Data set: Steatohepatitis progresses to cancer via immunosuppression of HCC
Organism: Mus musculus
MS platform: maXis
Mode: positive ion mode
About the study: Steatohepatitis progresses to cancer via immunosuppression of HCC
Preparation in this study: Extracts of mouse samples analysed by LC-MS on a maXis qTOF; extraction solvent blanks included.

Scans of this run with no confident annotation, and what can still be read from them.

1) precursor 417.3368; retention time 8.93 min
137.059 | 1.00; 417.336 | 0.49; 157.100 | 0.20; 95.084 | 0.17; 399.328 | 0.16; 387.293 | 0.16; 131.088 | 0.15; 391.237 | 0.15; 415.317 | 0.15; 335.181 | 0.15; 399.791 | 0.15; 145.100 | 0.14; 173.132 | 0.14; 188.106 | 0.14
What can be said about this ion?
The ion is C27H45O3+.

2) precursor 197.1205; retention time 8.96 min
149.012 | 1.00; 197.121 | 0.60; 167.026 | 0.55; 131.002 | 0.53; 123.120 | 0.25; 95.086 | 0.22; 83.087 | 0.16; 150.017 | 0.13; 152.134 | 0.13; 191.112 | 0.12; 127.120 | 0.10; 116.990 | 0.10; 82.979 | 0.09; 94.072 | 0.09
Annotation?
Losses from the precursor: C2H2O3 to 123.120.

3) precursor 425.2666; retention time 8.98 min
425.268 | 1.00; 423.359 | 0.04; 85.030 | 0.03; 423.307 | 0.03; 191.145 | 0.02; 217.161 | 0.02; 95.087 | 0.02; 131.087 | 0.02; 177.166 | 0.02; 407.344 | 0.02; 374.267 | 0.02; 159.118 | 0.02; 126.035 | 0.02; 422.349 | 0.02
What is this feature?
Best ion formula, uncertain: C25H38NaO4+. This ion alone may not settle the call.

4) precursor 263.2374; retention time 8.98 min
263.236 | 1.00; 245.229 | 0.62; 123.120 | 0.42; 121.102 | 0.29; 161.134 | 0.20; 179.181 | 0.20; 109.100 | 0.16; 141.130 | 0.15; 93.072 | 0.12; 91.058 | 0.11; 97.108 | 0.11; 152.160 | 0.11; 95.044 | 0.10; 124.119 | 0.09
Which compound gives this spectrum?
Small ions: 121.102 C9H13+.

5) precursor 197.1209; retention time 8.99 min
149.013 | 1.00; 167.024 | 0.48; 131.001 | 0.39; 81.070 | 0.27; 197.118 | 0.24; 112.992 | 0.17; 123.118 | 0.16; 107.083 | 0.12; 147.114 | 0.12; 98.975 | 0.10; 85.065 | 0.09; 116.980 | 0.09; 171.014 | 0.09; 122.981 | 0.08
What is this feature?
No confident match or formula.

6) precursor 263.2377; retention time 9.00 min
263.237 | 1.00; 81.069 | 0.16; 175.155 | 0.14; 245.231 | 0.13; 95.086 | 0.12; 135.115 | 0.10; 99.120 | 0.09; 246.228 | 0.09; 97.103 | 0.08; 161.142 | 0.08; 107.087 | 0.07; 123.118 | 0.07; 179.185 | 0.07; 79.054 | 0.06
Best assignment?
The ion is C18H31O+. May be an in-source fragment.

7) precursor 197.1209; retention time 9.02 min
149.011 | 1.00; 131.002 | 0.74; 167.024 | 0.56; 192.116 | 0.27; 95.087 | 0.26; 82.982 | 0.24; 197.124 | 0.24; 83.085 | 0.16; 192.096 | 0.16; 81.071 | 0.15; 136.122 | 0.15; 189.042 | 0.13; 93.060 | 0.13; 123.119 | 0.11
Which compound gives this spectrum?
No confident match or formula.

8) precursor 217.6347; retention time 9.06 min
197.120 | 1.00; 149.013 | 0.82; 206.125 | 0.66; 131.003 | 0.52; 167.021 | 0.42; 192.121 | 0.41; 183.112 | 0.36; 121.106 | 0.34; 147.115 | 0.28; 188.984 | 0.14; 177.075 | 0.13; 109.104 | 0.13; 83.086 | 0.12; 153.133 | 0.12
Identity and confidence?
No annotation.

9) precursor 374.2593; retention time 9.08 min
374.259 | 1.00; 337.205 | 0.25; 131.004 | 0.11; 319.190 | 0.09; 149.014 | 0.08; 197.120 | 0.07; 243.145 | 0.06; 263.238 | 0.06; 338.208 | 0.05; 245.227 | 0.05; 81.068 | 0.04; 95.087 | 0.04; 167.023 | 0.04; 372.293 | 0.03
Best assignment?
Small ions: 95.087 C7H11+.

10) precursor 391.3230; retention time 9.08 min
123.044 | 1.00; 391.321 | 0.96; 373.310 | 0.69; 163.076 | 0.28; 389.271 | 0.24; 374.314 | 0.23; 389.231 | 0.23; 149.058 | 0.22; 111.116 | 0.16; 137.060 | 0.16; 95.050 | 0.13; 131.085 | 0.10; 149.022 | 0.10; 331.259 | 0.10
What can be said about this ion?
The ion is C25H43O3+. This scan alone may not settle the call. (p = 0.96).
Peak assignments: 391.321 C25H43O3+ precursor; 373.310 C25H41O2+ loss of H2O; 163.076 C10H11O2+; 137.060 C8H9O2+; 131.085 C10H11+; 123.044 C7H7O2+; 111.116 C8H15+; 95.050 C6H7O+

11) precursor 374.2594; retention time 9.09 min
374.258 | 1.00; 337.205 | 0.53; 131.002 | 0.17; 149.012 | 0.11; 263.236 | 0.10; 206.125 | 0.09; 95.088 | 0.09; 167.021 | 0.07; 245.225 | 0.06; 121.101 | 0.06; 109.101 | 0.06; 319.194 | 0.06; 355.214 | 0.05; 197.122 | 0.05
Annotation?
Small ions: 121.101 C9H13+, 109.101 C8H13+.

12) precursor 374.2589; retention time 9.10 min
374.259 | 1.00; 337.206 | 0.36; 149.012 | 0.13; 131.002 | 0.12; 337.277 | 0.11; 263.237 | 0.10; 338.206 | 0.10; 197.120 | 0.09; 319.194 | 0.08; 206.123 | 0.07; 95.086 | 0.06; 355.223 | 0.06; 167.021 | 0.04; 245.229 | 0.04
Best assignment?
Small ions: 95.086 C7H11+.

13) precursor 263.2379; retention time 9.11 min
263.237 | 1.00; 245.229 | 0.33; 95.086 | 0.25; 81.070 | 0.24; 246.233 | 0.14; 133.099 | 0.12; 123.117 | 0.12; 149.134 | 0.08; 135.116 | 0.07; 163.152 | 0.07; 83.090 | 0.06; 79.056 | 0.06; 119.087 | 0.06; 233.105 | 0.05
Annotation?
The ion is C18H31O+. This scan alone may not settle the call.

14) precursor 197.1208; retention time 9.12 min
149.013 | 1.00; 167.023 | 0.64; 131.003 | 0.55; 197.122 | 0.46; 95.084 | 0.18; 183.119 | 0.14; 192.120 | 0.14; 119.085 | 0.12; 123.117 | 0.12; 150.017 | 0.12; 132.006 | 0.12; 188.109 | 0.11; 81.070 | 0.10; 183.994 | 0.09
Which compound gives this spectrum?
Unknown.

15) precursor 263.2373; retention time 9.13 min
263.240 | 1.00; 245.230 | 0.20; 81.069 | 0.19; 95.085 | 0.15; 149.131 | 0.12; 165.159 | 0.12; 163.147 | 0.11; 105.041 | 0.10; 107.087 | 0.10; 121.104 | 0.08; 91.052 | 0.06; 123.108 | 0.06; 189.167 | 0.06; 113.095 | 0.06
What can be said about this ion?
Small ions: 95.085 C7H11+.

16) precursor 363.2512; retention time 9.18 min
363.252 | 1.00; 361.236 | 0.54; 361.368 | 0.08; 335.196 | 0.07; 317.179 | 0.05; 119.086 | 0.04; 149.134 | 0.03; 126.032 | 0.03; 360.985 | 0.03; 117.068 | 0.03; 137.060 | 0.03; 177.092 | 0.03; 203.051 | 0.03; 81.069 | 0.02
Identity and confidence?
Best ion formula, uncertain: C20H36NaO4+. This scan alone may not settle the call.

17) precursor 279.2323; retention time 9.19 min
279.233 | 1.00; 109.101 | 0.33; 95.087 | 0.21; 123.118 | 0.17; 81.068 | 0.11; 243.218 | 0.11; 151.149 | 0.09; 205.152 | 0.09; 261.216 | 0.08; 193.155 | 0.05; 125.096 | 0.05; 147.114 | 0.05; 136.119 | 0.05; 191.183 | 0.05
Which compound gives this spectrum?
The ion is C18H31O2+.

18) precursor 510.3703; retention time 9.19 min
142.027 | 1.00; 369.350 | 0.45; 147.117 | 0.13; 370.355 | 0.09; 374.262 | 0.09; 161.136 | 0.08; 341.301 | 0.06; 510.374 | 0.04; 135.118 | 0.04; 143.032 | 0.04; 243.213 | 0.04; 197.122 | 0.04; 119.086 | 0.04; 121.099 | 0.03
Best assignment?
Tentatively CC(C)CCCC(C)C1CCC2C3CC=C4CC(OP(=O)(O)OCCN)CCC4(C)C3CCC12C or a related isomer (C29H52NO4P, [M+H]+). This scan alone may not settle the call. (p = 0.54).
Peak assignments: 510.374 C29H53NO4P+ precursor; 147.117 C11H15+; 142.027 C2H9NO4P+; 135.118 C10H15+
Structure candidates, most likely first: CC(C)CCCC(C)C1CCC2C3CC=C4CC(OP(=O)(O)OCCN)CCC4(C)C3CCC12C as [M+H]+, p=0.11; CC(C)CCCC(C)C1CCC2C3CC=C4CC(OP5(=O)OCCO5)CCC4(C)C3CCC12C as [M+NH4]+, p=0.05; other, p=0.84

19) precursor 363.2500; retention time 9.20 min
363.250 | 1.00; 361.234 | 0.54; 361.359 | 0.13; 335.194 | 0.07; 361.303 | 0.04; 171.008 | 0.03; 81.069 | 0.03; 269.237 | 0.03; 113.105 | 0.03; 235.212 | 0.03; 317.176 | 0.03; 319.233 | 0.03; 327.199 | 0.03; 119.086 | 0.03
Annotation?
Best ion formula, uncertain: C20H36NaO4+. This scan alone may not settle the call.

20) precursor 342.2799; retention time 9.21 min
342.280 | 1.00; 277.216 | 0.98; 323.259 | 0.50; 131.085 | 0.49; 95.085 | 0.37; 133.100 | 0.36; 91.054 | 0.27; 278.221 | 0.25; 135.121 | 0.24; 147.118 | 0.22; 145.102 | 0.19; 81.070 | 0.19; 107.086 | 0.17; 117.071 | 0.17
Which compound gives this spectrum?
Best ion formula, uncertain: C23H36NO+. This scan alone may not settle the call.

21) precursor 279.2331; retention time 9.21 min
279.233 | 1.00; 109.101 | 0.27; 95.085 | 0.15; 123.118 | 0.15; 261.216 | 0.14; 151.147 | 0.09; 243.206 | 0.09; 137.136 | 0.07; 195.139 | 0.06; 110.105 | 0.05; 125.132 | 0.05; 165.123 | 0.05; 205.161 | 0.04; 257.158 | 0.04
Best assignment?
The ion is C18H31O2+.

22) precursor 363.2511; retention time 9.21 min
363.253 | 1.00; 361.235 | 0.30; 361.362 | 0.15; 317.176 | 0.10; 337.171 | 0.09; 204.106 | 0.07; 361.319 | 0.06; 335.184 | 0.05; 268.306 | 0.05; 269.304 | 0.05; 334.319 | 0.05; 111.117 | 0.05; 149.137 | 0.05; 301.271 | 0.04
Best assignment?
Best ion formula, uncertain: C20H36NaO4+. This scan alone may not settle the call.

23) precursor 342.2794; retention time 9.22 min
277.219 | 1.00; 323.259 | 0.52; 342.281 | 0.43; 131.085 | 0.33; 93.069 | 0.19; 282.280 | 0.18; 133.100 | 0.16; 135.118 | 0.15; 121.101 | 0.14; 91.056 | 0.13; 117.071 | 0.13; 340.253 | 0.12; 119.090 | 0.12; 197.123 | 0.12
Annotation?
Best ion formula, uncertain: C23H36NO+. This scan alone may not settle the call.

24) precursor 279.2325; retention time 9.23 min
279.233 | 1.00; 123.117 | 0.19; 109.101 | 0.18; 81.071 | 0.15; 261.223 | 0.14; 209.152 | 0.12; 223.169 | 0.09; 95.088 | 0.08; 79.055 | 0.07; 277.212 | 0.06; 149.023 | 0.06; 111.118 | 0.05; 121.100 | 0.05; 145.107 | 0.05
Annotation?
The ion is C18H31O2+.

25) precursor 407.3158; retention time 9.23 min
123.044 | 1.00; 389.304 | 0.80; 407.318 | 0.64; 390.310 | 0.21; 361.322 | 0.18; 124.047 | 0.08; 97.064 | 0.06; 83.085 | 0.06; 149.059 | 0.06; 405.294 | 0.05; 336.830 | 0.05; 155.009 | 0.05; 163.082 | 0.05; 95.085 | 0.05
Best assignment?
The ion is C25H43O4+. This scan alone may not settle the call. (p = 0.96).
Peak assignments: 407.318 C25H43O4+ precursor; 389.304 C25H41O3+ loss of H2O; 149.059 C9H9O2+; 123.044 C7H7O2+; 95.085 C7H11+; 83.085 C6H11+

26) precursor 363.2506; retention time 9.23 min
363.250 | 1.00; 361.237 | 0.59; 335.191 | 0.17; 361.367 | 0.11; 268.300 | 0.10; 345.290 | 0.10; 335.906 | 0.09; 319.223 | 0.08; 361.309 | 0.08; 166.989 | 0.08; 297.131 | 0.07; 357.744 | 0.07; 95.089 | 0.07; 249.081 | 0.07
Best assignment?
Best ion formula, uncertain: C20H36NaO4+. This scan alone may not settle the call.

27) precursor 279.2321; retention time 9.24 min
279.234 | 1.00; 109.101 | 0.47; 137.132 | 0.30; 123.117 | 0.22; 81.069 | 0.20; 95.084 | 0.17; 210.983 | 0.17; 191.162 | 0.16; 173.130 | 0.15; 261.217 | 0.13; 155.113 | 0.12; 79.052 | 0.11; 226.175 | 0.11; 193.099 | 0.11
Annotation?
The ion is C18H31O2+.

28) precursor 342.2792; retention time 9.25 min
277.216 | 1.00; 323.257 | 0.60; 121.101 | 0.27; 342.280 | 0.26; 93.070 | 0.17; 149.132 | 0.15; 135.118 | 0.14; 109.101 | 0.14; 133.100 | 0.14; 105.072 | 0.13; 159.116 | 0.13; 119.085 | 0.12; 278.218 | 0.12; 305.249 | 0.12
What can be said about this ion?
Best ion formula, uncertain: C23H36NO+. This scan alone may not settle the call. Much of the strong signal is not assigned to this ion.

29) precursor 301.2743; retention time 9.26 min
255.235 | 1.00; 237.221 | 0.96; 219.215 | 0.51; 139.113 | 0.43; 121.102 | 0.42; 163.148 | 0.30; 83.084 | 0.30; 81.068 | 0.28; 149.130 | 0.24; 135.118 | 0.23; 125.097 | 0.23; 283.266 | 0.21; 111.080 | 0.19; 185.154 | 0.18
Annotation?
The ion is C18H37O3+. This scan alone may not settle the call. Much of the strong signal is not assigned to this ion.
